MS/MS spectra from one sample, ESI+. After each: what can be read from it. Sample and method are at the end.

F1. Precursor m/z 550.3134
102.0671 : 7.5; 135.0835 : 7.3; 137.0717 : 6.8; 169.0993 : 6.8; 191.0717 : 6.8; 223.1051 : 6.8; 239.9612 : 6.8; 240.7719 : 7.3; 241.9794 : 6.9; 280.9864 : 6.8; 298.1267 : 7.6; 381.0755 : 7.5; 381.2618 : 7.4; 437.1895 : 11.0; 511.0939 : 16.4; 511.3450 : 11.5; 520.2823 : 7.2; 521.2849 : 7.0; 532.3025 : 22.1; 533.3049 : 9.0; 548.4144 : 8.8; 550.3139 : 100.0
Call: Composition C31H45NNaO6+; not identified further. Another ion of the same compound would help confirm this. RT = 494 s

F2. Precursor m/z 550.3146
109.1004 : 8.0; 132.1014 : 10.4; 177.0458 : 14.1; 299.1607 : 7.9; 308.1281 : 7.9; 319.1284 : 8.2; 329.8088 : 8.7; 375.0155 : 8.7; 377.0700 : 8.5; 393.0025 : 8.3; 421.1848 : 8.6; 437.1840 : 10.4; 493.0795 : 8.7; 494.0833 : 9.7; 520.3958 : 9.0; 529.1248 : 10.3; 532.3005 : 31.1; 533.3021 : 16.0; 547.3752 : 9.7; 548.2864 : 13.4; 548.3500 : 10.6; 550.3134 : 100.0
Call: Ion formula probably C31H45NNaO6+. Another ion of the same compound would help confirm this. RT = 496 s

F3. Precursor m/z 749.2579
117.0355 : 8.2; 138.0636 : 6.6; 145.0284 : 16.0 (C9H5O2+); 177.0541 : 100.0 (C10H9O3+); 178.0564 : 25.3; 229.0845 : 6.1 (C14H13O3+); 231.0656 : 21.9 (C13H11O4+); 245.0806 : 6.4 (C14H13O4+); 257.0767 : 16.5; 259.0918 : 10.2; 274.2332 : 5.0; 285.1131 : 6.0 (C17H17O4+); 311.1077 : 5.0 (C22H15O2+); 363.1230 : 5.0 (C22H19O5+); 364.1208 : 6.6; 369.1293 : 14.2; 381.1351 : 5.9; 381.2574 : 5.5 (C29H33+); 437.1906 : 49.2 (C33H25O+); 438.1960 : 5.6; 515.2476 : 4.9 (C32H35O6+); 551.3176 : 4.9
Call: Ion formula probably C43H41O12+. Confidence 0.53. RT = 498 s

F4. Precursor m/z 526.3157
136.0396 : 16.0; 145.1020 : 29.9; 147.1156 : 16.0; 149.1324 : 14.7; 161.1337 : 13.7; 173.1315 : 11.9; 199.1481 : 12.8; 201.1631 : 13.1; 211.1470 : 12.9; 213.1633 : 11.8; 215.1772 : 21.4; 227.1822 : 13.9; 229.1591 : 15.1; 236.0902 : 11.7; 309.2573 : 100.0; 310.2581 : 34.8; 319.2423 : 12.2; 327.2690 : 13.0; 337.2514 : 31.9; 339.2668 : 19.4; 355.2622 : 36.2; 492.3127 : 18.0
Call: No confident match or formula. RT = 499 s

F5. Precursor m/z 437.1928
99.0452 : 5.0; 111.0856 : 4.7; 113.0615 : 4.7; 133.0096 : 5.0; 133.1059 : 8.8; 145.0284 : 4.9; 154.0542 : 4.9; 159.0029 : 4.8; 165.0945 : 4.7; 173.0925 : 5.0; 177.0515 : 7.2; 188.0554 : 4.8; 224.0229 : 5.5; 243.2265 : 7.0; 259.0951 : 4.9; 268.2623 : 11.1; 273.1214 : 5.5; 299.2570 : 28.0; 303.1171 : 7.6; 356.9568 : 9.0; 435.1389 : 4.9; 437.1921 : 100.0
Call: Ion formula probably C24H30NaO6+. This scan alone may not settle the call. RT = 513 s

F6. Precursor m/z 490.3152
121.1001 : 5.1 (C9H13+); 147.1128 : 5.7; 148.0406 : 5.8 (C8H6NO2+); 160.0824 : 4.8; 161.1335 : 7.0 (C12H17+); 162.0581 : 4.6; 166.0491 : 7.2 (C8H8NO3+); 188.0717 : 6.1 (C11H10NO2+); 196.0583 : 6.0 (C9H10NO4+); 216.1348 : 11.2; 242.1160 : 13.2 (C15H16NO2+); 243.1169 : 5.2; 256.1682 : 5.7 (C17H22NO+); 258.1478 : 6.3 (C16H20NO2+); 260.1304 : 5.3 (C15H18NO3+); 272.1590 : 5.6; 354.2393 : 53.1; 355.2435 : 17.5; 356.2452 : 6.4; 372.2517 : 100.0 (C23H34NO3+); 373.2542 : 22.8; 374.2576 : 6.9
Call: C28H44NO6+; most likely C28H43NO6 as [M+H]+. No structure assigned. Confidence 0.78. RT = 514 s

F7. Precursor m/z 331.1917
105.0689 : 15.7 (C8H9+); 173.0588 : 17.1 (C11H9O2+); 183.0798 : 21.5 (C13H11O+); 191.1069 : 52.7 (C12H15O2+); 197.0987 : 18.3; 198.0981 : 16.6; 209.1000 : 14.8; 215.1063 : 100.0 (C14H15O2+); 216.1134 : 16.6; 225.1297 : 21.0 (C16H17O+); 226.1357 : 14.8; 228.1209 : 14.8; 242.1311 : 18.2; 243.1377 : 17.3 (C16H19O2+ loss of C4H8O2); 245.1433 : 18.3; 245.1643 : 19.8; 257.1899 : 17.8 (C18H25O+ loss of C2H2O3); 267.1765 : 41.3 (C19H23O+ loss of CH2O2 + H2O); 271.1698 : 14.8 (C18H23O2+ loss of C2H4O2); 279.2346 : 16.4; 285.1849 : 35.8 (C19H25O2+ loss of CH2O2); 286.1860 : 19.4
Call: Tentatively Carnosol, CC(C)c1cc2c(c(O)c1O)C13CCCC(C)(C)C1CC2OC3=O or a related isomer (C20H26O4, [M+H]+). Confidence 0.56. RT = 518 s.
Ranked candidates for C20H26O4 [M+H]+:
- Carnosol, CC(C)c1cc2c(c(O)c1O)C13CCCC(C)(C)C1CC2OC3=O 0.35
- CC(C)c1cc(O)c2c(c1O)C1CC3C(C)(C)CCCC23C(=O)O1 0.21
- not listed 0.44

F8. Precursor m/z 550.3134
119.0853 : 2.7 (C9H11+); 133.1016 : 2.2 (C10H13+); 144.0798 : 2.0; 148.0428 : 2.6; 163.1429 : 2.0; 166.0593 : 1.7; 175.1512 : 2.2; 236.0898 : 1.9; 295.2424 : 1.6; 321.2501 : 2.6; 330.1716 : 1.9; 339.2615 : 2.6; 397.2655 : 2.0; 492.3060 : 3.8; 493.3259 : 3.2; 514.2957 : 2.5; 532.3039 : 22.3 (C31H43NNaO5+ loss of H2O); 533.3072 : 8.7; 533.4237 : 2.1; 534.3064 : 2.2; 548.2706 : 3.6; 550.3137 : 100.0 (precursor)
Call: C31H45NNaO6+; most likely C31H45NO6 as [M+Na]+. No structure assigned. This scan alone may not settle the call. Confidence 0.91. RT = 527 s.
Ranked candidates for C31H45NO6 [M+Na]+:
- CC(CCC(=O)Nc1ccc(O)c(C(=O)O)c1)C1CCC2C3CCC4CC(O)CCC4(C)C3CC(O)C12C (in silico) 0.13
- CC(CCC(=O)Nc1ccc(O)c(C(=O)O)c1)C1CCC2C3C(O)CC4CC(O)CCC4(C)C3CCC12C 0.04
- not listed 0.83

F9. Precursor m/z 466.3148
96.0886 : 6.0; 116.9798 : 6.2; 121.0586 : 5.8; 134.0641 : 7.4; 148.0388 : 7.6 (C8H6NO2+); 151.0728 : 7.8; 154.0593 : 5.9; 155.0049 : 6.9; 163.0845 : 6.5; 191.1046 : 7.2 (C12H15O2+); 196.0586 : 8.9 (C9H10NO4+); 231.1389 : 8.3 (C15H19O2+); 304.7075 : 6.0; 330.2408 : 92.7 (C21H32NO2+); 330.3041 : 9.3 (C19H40NO3+); 331.2447 : 26.2; 336.1233 : 6.4; 341.2263 : 6.2; 348.2523 : 100.0 (C21H34NO3+); 349.2578 : 28.4; 358.8866 : 6.0; 433.2095 : 6.0
Call: C26H44NO6+; most likely C26H43NO6 as [M+H]+. No structure assigned. This scan alone may not settle the call. Confidence 0.73. RT = 530 s

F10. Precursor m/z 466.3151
120.0444 : 5.3 (C7H6NO+); 150.1591 : 5.1; 158.0447 : 5.7 (C6H8NO4+); 159.1186 : 8.4 (C12H15+); 175.1501 : 6.9 (C13H19+); 176.9955 : 6.4; 195.1404 : 5.2 (C12H19O2+); 233.1450 : 11.3; 237.1797 : 5.4; 266.9616 : 6.0; 301.0270 : 5.3; 325.2703 : 11.5 (C20H37O3+); 330.2422 : 49.6 (C21H32NO2+); 331.2465 : 24.2; 332.2485 : 5.5; 348.2534 : 100.0 (C21H34NO3+); 349.2527 : 24.2 (C25H33O+); 350.2569 : 10.5; 388.2330 : 5.4; 432.1554 : 5.4; 447.7859 : 6.4; 448.2966 : 8.0
Call: Ion formula probably C26H44NO6+. This scan alone may not settle the call. Confidence 0.76. RT = 531 s

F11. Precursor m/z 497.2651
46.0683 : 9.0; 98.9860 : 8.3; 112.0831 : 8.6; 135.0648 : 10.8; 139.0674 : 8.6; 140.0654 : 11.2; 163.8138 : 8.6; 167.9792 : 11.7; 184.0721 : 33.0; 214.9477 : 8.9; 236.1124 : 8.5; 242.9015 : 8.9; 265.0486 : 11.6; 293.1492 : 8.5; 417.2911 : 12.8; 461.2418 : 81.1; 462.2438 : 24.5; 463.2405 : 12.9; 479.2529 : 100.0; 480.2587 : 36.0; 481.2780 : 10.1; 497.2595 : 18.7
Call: Losses from the precursor: H2O to 479.2529, 2 H2O to 461.2418. RT = 539 s

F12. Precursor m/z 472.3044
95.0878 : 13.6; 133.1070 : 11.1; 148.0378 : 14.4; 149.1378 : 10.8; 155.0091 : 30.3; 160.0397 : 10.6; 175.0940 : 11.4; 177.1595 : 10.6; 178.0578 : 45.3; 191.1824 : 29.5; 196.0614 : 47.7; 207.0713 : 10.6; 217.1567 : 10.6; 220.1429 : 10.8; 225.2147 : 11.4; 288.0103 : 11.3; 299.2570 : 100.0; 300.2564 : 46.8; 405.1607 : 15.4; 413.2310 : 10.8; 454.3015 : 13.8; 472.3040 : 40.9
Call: Ion formula probably C28H42NO5+. This scan alone may not settle the call. RT = 551 s

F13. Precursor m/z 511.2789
109.0961 : 6.6; 136.0716 : 7.0; 138.0894 : 7.8; 140.0678 : 5.7; 149.1354 : 6.3; 173.0170 : 8.8; 194.9432 : 5.7; 210.1114 : 5.7 (C11H16NO3+); 267.0849 : 6.3 (C13H15O6+); 293.2252 : 6.8; 337.2101 : 6.8 (C18H29N2O4+); 337.2730 : 9.1; 344.2069 : 5.8 (C17H30NO6+); 467.3350 : 7.2; 475.2599 : 69.6 (C29H35N2O4+ loss of 2 H2O); 475.3129 : 6.4; 476.2573 : 27.0; 483.1677 : 6.0; 493.2684 : 100.0 (C29H37N2O5+ loss of H2O); 494.2757 : 31.2; 495.2757 : 15.6; 511.2824 : 22.3 (precursor)
Call: C29H39N2O6+; most likely C29H38N2O6 as [M+H]+. No structure assigned. Confidence 0.81. RT = 571 s.
Ranked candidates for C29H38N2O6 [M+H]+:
- Maltophilin, CCC1CC2CC3C4CC=CC(=O)NCCC(O)C5NC(=O)C(=C(O)C=CC4CC(=O)C3C2C1C)C5=O 0.38
- not listed 0.62

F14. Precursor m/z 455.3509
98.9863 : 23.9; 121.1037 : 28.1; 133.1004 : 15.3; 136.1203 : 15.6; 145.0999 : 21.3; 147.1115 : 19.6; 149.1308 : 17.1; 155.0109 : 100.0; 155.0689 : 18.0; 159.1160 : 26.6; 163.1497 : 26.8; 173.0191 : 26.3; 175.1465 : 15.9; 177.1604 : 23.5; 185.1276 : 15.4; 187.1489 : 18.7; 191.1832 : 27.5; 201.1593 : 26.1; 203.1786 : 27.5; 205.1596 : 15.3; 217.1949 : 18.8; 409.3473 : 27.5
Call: Ion formula probably C30H47O3+. Some main peaks are unassigned, so the spectrum may be mixed. RT = 573 s

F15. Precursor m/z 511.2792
103.0614 : 6.3; 141.1497 : 7.2; 189.1631 : 12.2 (C14H21+); 226.0509 : 6.5 (C13H8NO3+); 244.9412 : 6.9; 245.0374 : 6.7; 254.9973 : 6.7; 337.2761 : 8.3; 425.5095 : 6.3; 450.8657 : 9.0; 467.3450 : 8.2; 475.1742 : 6.3; 475.2579 : 80.9 (C29H35N2O4+ loss of 2 H2O); 476.2618 : 33.4; 476.3187 : 8.7; 477.2773 : 8.6; 493.2693 : 100.0 (C29H37N2O5+ loss of H2O); 493.3272 : 9.4; 494.2733 : 33.9; 494.3450 : 8.4; 495.2630 : 9.3; 511.2815 : 15.1 (precursor)
Call: C29H39N2O6+; most likely C29H38N2O6 as [M+H]+. No structure assigned. Confidence 0.82. RT = 574 s.
Ranked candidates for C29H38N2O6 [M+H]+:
- Maltophilin, CCC1CC2CC3C4CC=CC(=O)NCCC(O)C5NC(=O)C(=C(O)C=CC4CC(=O)C3C2C1C)C5=O 0.38
- not listed 0.62

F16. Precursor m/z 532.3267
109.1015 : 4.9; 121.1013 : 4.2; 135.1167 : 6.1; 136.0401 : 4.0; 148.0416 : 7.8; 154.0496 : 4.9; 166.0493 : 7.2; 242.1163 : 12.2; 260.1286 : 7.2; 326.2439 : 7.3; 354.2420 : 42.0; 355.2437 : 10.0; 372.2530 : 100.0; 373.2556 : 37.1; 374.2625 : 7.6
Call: Tentative formulas, best first: C30H46NO7+ 0.28; C27H50NO7S+ 0.12. RT = 578 s

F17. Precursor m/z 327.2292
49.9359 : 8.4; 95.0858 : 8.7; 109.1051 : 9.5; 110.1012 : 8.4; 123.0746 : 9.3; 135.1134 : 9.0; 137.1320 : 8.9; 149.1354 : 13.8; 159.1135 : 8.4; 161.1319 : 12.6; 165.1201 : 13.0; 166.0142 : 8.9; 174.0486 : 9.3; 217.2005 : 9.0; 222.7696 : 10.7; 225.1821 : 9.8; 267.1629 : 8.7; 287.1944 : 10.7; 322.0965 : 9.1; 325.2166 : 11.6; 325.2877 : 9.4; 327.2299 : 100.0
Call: Ion formula probably C22H31O2+. This scan alone may not settle the call. RT = 589 s

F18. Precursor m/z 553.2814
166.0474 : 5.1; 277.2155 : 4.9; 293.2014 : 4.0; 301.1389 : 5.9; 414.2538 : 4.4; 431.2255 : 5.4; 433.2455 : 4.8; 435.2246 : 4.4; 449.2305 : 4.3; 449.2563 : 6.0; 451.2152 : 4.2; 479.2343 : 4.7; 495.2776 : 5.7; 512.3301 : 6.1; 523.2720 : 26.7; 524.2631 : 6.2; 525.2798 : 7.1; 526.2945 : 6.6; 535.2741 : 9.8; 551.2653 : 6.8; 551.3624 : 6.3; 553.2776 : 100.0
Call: Losses from the precursor: H2O to 535.2741, CH2O to 523.2720. Tentative formulas, best first: C33H37N4O4+ 0.14. RT = 598 s

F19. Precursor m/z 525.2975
93.0713 : 7.4 (C7H9+); 109.1046 : 8.1; 136.0464 : 15.5; 147.1237 : 8.1; 149.1332 : 9.9 (C11H17+); 177.1280 : 11.2 (C12H17O+); 251.1054 : 7.6; 301.1410 : 10.6; 305.1801 : 11.6; 315.1182 : 7.6; 317.1574 : 8.2 (C22H21O2+); 339.2978 : 10.7; 345.1930 : 7.6; 411.2580 : 7.8; 430.9833 : 8.6; 480.3031 : 12.6; 484.2405 : 10.2; 489.2799 : 87.2 (C30H37N2O4+ loss of 2 H2O); 490.2772 : 18.8; 507.2887 : 100.0 (C30H39N2O5+ loss of H2O); 508.2894 : 41.3; 525.2982 : 25.1 (precursor)
Call: Ion formula probably C30H41N2O6+. This scan alone may not settle the call. Confidence 0.71. RT = 604 s

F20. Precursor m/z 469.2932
76.8775 : 9.5; 98.9844 : 52.6 (H4O4P+); 111.0607 : 8.2; 124.9988 : 7.9 (C2H6O4P+); 133.1012 : 11.9 (C10H13+); 149.8548 : 7.7; 155.0105 : 100.0 (C3H8O5P+); 161.0930 : 8.3; 162.0683 : 9.0; 173.0193 : 19.2 (C3H10O6P+); 178.0470 : 7.4; 195.1376 : 8.7 (C12H19O2+); 196.0570 : 11.7; 222.9626 : 7.8; 229.0464 : 24.9 (C6H14O7P+); 294.2133 : 7.8; 296.0744 : 7.9; 371.9844 : 7.7; 397.1865 : 7.7; 435.1731 : 7.5; 467.2729 : 7.6; 467.3124 : 7.5
Call: A weak lead: LPG O-16:1, C22H45O8P, [M+H]+. Confidence 0.58. RT = 608 s

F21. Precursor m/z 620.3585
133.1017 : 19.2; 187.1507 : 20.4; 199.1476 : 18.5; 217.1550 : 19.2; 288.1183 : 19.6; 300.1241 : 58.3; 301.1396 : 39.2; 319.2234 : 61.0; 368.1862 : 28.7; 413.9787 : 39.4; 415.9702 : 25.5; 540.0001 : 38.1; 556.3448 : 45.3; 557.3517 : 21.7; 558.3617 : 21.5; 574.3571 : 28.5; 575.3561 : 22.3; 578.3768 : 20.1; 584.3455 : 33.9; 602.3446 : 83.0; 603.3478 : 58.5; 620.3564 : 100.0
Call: Losses from the precursor: H2O to 602.3446, CH2O2 to 574.3571, CH2O2 + H2O to 556.3448. Tentative formulas, best first: C30H55NO10P+ 0.87. If right, neutral C30H54NO10P, [M+H]+. Assuming C30H55NO10P+: main product ions: 602.3446 C30H53NO9P+, 368.1862 C15H31NO7P+, 319.2234 C20H31O3+, 301.1396 C11H26O7P+, 199.1476 C15H19+, 133.1017 C10H13+. RT = 610 s

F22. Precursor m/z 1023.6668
323.2746 : 8.0 (C24H35+); 341.2828 : 16.4; 342.2831 : 4.6 (C23H36NO+); 494.3268 : 100.0; 495.3293 : 31.6; 496.3313 : 6.7; 512.3364 : 67.7; 513.3411 : 20.8; 514.3427 : 4.6
Call: Ion formula probably C62H91N2O10+. Confidence 0.90. RT = 613 s

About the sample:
Source: Homo sapiens
Mass spectrometer: maXis
Study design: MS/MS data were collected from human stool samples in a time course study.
Method: maXis instrument, MS/MS
Material: stool
Dataset: Human Stool Study from Human Stool
Tags: Human, Time Course, Stool
